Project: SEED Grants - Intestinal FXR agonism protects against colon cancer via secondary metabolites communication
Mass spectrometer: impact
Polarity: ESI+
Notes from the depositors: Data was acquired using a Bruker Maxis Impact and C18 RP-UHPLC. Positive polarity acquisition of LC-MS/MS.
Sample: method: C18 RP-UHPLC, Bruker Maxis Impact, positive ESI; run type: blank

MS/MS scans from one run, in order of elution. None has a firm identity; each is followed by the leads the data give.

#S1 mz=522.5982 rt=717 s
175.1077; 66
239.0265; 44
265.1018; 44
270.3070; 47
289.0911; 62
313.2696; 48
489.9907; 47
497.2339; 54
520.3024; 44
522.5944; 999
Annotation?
Ion formula probably C36H76N+. This scan alone may not settle the call.

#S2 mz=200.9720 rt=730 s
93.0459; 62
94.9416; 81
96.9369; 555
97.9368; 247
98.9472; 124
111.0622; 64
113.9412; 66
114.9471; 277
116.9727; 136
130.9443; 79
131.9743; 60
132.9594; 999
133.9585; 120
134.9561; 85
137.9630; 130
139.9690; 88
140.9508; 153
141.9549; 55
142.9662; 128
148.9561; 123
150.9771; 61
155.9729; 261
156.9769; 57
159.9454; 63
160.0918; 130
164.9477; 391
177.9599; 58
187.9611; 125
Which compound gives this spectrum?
Reads as inorganic or metal-containing ion. Confidence 0.65.

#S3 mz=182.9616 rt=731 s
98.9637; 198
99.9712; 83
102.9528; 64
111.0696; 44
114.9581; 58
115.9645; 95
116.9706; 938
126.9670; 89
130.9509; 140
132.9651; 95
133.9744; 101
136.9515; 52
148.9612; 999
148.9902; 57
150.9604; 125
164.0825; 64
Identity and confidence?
Reads as inorganic or metal-containing ion. Confidence 0.80.
